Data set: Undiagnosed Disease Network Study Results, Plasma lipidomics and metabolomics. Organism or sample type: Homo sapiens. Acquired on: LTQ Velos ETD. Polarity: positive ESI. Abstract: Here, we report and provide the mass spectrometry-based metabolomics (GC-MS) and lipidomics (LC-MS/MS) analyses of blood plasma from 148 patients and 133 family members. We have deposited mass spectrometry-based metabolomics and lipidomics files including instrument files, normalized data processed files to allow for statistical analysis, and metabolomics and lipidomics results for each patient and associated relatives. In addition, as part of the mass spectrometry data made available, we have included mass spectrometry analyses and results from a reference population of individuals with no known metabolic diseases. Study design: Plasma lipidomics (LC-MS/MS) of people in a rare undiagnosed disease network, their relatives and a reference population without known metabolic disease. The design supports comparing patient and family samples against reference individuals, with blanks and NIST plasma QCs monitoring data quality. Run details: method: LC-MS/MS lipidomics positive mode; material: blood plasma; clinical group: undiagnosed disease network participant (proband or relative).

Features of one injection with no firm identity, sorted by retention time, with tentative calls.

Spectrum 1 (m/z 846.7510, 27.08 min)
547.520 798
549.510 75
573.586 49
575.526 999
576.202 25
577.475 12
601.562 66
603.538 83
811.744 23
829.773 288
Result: Tentative composition C53H100NO6+. This scan alone may not settle the call.

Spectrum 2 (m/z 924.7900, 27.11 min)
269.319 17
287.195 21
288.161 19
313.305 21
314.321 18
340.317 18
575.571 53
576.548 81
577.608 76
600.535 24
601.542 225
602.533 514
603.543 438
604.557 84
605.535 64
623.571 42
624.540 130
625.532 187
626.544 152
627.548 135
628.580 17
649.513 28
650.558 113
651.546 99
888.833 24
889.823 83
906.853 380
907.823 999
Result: Tentative composition C59H104NO6+. The selected precursor is its M+2 isotope peak.

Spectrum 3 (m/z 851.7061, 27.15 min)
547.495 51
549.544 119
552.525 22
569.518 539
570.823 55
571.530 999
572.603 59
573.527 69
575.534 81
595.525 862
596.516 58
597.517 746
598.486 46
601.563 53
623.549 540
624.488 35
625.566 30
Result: Ion formula C53H96NaO6+; adduct and structure open. This scan alone may not settle the call.

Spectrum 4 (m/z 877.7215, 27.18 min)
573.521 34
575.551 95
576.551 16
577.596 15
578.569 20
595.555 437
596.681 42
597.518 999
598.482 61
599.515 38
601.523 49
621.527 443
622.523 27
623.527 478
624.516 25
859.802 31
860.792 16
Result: Ion formula C55H98NaO6+; adduct and structure open. This scan alone may not settle the call.

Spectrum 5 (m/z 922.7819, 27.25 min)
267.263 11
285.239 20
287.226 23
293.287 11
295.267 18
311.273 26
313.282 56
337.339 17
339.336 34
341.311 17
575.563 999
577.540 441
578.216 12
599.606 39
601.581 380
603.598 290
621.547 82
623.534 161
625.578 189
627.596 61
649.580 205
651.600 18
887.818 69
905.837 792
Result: Tentative composition C59H104NO6+. Class: Glycerolipids. (p = 0.80).
Assigned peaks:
- 625.578: C42H75NO2+•
- 649.580: C44H75NO2+•

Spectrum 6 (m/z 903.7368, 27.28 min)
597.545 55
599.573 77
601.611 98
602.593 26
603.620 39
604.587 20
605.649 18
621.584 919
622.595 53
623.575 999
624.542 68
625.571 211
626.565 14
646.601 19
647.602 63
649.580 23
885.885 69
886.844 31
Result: Tentative composition C57H100NaO6+. This scan alone may not settle the call.

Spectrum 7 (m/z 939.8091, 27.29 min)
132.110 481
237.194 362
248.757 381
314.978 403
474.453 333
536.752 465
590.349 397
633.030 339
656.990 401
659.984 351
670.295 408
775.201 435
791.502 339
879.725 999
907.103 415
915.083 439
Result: Tentative composition C59H107N2O6+. This ion alone may not settle the call.

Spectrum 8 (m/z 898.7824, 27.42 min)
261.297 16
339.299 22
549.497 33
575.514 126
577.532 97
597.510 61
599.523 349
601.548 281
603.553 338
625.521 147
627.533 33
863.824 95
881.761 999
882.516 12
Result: Tentative composition C57H104NO6+.
